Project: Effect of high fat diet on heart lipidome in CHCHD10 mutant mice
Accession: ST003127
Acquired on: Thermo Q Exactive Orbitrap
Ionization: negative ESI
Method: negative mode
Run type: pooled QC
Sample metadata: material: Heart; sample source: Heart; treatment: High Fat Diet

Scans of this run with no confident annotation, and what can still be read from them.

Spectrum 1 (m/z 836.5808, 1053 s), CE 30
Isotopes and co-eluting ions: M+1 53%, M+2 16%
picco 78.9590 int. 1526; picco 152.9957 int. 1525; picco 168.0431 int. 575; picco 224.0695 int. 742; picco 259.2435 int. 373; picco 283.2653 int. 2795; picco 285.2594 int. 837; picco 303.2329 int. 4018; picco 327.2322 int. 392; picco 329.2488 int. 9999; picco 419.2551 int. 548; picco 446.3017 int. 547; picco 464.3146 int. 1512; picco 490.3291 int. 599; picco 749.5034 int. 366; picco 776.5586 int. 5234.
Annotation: Tentatively the lipid PC O-38:6 (C46H82NO7P, [M+HCOO]-). Estimated probability 0.53.
Assigned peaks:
776.5586: C45H79NO7P-
490.3291: C25H49NO6P-
464.3146: C23H47NO6P-
329.2488: C22H33O2-
303.2329: C20H31O2-
285.2594: C21H33-
224.0695: C7H15NO5P-
168.0431: C4H11NO4P-
152.9957: C3H6O5P-
78.9590: O3P-

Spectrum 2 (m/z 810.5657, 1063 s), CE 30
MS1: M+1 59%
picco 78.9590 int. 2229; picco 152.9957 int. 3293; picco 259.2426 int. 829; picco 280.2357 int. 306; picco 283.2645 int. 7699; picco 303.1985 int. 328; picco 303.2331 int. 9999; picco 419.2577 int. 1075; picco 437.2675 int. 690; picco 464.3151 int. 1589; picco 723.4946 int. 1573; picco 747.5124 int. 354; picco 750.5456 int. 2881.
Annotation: C45H81NO9P-; most likely C44H80NO7P as [M+HCOO]-. No structure assigned. This scan alone may not settle the call. Estimated probability 0.91.
Assigned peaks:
750.5456: C43H77NO7P-
723.4946: C41H72O8P-
464.3151: C23H47NO6P-
437.2675: C21H42O7P-
419.2577: C21H40O6P-
303.2331: C20H31O2-
283.2645: C18H35O2-
259.2426: C19H31-
152.9957: C3H6O5P-
78.9590: O3P-

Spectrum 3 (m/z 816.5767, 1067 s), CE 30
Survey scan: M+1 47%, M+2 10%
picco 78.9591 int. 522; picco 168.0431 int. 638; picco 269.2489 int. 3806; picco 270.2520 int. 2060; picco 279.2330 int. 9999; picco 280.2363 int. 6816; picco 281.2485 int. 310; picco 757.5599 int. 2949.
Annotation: Ion formula probably C44H83NO10P-. Estimated probability 0.53.
Assigned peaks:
279.2330: C18H31O2-
269.2489: C17H33O2-
168.0431: C4H11NO4P-
78.9591: O3P-

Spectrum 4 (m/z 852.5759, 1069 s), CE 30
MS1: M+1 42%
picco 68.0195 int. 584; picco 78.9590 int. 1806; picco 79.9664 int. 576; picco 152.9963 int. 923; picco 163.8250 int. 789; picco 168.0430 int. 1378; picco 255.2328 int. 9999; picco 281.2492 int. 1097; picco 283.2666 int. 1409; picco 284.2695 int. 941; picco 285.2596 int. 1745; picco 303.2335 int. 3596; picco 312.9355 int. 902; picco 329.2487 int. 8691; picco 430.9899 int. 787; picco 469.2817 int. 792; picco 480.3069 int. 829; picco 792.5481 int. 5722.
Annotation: Tentatively the lipid PC 38:5 (C46H82NO8P, [M+HCOO]-). Estimated probability 0.53.
Assigned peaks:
329.2487: C22H33O2-
303.2335: C20H31O2-
285.2596: C21H33-
281.2492: C18H33O2-
255.2328: C16H31O2-
168.0430: C4H11NO4P-
152.9963: C3H6O5P-
78.9590: O3P-

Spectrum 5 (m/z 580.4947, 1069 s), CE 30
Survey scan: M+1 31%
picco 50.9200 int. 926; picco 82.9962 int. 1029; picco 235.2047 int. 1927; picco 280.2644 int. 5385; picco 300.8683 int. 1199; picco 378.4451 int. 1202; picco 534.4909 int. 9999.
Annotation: The ion is C35H66NO5-. This scan alone may not settle the call. Estimated probability 0.96.
Assigned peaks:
534.4909: C34H64NO3-
280.2644: C18H34NO-

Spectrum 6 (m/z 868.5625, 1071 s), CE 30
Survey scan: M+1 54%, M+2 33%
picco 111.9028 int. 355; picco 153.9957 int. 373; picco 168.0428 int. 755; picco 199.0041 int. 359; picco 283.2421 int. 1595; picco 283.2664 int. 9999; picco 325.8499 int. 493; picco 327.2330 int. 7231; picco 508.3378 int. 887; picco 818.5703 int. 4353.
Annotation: Ion formula probably C48H84ClNO8P-.

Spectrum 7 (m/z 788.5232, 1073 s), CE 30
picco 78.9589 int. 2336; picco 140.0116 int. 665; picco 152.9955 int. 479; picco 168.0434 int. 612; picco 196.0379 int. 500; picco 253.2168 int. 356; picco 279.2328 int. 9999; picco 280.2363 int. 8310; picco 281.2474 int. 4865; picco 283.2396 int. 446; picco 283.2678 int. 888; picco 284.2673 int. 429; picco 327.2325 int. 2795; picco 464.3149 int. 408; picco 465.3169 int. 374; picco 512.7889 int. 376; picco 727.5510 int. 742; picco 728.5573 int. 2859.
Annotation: C45H75NO8P-; most likely C45H76NO8P as [M-H]-. No structure assigned. The spectrum may be mixed.

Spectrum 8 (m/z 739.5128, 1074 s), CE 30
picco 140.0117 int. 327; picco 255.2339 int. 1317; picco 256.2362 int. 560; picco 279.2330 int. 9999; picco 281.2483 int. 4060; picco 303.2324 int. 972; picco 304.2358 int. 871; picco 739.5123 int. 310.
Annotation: Likely the lipid PE 36:4 (C41H74NO8P, [M-H]-). What was isolated is the M+1 isotope of that ion. Estimated probability 0.88.

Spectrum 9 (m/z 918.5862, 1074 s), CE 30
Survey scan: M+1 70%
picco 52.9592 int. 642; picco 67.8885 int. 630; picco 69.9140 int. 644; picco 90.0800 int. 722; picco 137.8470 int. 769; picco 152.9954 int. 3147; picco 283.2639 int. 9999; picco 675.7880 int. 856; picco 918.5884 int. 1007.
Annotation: Ion formula probably C51H85NO11P-. Estimated probability 0.50.
Assigned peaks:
918.5884: precursor
283.2639: C18H35O2-
152.9954: C3H6O5P-

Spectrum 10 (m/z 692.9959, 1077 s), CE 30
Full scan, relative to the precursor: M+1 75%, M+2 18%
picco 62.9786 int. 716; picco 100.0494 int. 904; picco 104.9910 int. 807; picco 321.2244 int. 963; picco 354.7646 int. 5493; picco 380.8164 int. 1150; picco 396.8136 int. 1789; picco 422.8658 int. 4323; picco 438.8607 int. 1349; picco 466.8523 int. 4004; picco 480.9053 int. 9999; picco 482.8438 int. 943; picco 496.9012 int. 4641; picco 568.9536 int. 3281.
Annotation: Likely inorganic or metal-containing ion. Estimated probability 0.80.

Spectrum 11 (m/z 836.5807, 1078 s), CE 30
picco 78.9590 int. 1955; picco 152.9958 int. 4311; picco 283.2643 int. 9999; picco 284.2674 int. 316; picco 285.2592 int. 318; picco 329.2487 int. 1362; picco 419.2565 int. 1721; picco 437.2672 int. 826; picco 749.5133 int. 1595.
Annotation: Ion formula probably C47H83NO9P-. This scan alone may not settle the call. Estimated probability 0.72. The spectrum may be mixed.
Assigned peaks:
749.5133: C43H74O8P-
437.2672: C21H42O7P-
419.2565: C21H40O6P-
329.2487: C22H33O2-
283.2643: C18H35O2-
152.9958: C3H6O5P-
78.9590: O3P-

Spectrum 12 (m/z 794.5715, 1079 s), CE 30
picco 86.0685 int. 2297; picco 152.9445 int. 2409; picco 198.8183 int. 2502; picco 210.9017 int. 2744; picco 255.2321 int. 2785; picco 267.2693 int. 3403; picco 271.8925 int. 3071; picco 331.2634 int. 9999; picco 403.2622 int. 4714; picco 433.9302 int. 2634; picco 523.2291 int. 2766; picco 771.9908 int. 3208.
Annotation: Ion formula probably C45H81NO8P-.

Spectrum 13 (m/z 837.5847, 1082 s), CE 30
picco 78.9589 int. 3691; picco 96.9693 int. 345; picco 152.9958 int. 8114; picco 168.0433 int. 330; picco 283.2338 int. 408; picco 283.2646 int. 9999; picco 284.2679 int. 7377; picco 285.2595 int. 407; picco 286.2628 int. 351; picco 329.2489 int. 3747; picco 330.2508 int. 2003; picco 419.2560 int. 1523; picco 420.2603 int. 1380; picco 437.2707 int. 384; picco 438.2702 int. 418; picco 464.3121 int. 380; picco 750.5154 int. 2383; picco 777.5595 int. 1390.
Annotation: Tentatively the lipid PE O-40:6 (C45H80NO7P, [M+CH3COO]-). What was isolated is the M+1 isotope of that ion. Estimated probability 0.66. The spectrum may be mixed.

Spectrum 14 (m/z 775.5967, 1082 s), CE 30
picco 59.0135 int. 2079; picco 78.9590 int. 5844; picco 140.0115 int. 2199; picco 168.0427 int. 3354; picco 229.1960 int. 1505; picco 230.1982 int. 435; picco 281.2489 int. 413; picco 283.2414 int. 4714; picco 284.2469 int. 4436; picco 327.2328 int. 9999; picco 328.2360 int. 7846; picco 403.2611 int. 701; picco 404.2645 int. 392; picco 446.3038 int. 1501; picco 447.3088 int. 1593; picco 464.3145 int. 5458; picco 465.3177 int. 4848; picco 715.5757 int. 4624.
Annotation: Tentatively the lipid PE-Cer 39:1;O2 (C41H83N2O6P, [M+HCOO]-). Estimated probability 0.52. The spectrum may be mixed.
Assigned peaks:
715.5757: C40H80N2O6P-
464.3145: C23H47NO6P-
446.3038: C23H45NO5P-
327.2328: C22H31O2-
281.2489: C18H33O2-
229.1960: C17H25-
168.0427: C4H11NO4P-
140.0115: C2H7NO4P-
78.9590: O3P-
59.0135: C2H3O2-

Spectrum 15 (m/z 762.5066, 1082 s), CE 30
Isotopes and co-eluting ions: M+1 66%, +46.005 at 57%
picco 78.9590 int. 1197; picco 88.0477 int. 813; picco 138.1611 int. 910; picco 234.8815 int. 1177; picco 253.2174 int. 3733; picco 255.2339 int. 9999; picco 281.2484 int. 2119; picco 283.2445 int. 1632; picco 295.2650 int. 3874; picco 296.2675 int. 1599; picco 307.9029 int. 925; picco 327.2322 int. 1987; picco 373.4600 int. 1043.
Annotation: Likely the lipid PE 36:3 (C41H76NO8P, [M+Na-2H]-). This ion alone may not settle the call. Estimated probability 0.78.
Assigned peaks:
327.2322: C22H31O2-
295.2650: C19H35O2-
281.2484: C18H33O2-
255.2339: C16H31O2-
253.2174: C16H29O2-
78.9590: O3P-

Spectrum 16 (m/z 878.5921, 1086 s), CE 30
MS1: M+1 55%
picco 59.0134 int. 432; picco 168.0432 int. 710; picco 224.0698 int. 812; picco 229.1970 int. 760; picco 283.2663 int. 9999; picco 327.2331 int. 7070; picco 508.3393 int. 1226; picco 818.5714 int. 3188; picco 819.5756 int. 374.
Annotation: The ion is C49H85NO10P-. Estimated probability 1.00.
Assigned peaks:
818.5714: C47H81NO8P-
508.3393: C25H51NO7P-
327.2331: C22H31O2-
229.1970: C17H25-
224.0698: C7H15NO5P-
168.0432: C4H11NO4P-
59.0134: C2H3O2-

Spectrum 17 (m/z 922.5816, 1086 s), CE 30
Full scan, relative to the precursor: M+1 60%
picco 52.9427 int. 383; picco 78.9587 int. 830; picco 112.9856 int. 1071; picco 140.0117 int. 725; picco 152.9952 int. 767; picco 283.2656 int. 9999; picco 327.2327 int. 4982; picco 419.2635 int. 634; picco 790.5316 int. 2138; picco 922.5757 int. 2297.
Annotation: Ion formula probably C50H85NO12P-.

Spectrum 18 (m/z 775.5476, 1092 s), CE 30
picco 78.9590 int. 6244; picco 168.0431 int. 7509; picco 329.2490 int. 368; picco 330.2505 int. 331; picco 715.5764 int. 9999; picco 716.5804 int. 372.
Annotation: Ion formula probably C45H77NO7P-. What was isolated is the M+1 isotope of that ion. Estimated probability 0.84. The spectrum may be mixed.

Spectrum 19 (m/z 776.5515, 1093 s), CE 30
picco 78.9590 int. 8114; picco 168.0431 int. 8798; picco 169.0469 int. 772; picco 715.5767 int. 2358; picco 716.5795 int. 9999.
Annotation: Ion formula probably C45H77NO7P-. What was isolated is the M+2 isotope of that ion. Estimated probability 0.65. The spectrum may be mixed.

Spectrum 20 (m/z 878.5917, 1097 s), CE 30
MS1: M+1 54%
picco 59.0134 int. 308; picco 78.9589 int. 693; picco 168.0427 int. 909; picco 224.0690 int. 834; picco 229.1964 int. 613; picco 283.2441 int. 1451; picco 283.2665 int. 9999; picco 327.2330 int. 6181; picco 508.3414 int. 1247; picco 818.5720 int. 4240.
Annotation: The ion is C49H85NO10P-. Estimated probability 1.00.
Assigned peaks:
818.5720: C47H81NO8P-
508.3414: C25H51NO7P-
327.2330: C22H31O2-
229.1964: C17H25-
224.0690: C7H15NO5P-
168.0427: C4H11NO4P-
78.9589: O3P-

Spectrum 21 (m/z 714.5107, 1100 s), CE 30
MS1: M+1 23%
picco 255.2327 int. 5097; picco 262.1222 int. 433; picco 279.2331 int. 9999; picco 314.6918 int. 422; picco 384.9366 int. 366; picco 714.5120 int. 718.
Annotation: C39H73NO8P-; most likely C39H74NO8P as [M-H]-. No structure assigned. This scan alone may not settle the call. Estimated probability 0.71.
Assigned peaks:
714.5120: precursor
279.2331: C18H31O2-
262.1222: C11H21NO4P-
255.2327: C16H31O2-

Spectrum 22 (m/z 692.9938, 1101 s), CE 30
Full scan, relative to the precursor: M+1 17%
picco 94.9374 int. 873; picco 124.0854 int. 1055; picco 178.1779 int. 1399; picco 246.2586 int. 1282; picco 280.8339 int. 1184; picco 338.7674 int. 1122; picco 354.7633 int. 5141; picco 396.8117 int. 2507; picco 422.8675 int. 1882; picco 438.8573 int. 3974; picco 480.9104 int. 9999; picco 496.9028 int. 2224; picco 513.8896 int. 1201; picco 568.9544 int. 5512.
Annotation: Likely inorganic or metal-containing ion. Estimated probability 0.80.

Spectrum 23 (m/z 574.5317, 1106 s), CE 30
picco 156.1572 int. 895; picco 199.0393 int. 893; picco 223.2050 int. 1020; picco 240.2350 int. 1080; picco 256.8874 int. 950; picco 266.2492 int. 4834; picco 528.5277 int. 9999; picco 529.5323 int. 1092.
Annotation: Formula: undetermined. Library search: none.

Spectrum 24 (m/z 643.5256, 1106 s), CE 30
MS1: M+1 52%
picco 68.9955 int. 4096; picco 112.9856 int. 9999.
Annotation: Likely inorganic or metal-containing ion. Estimated probability 0.65.

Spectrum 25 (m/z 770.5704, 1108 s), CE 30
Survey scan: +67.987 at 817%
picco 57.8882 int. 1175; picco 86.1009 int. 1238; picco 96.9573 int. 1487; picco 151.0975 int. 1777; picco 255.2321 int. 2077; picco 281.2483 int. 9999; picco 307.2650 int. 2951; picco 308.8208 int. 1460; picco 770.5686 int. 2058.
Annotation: Ion formula probably C43H81NO8P-. Estimated probability 0.86.
Assigned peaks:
770.5686: precursor
307.2650: C20H35O2-
281.2483: C18H33O2-
255.2321: C16H31O2-
151.0975: C6H15O4-
Chance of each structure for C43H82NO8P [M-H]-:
CCCCCCCCCCCC=CCCCCC(=O)OC(COC=CCCCCCCCCCCCC)COP(=O)(O)OCCNC(=O)CCCCC (0.09)
CCCCCCCCC=CCCCCCCCC(=O)OC(COC=CCCCCCCCCCCCC)COP(=O)(O)OCCNC(=O)CCCCC (0.05)
CCCCCCC=CCCCCCCCCCC(=O)OC(COC=CCCCCCCCCCCCC)COP(=O)(O)OCCNC(=O)CCCCC (0.05)
other (0.81)
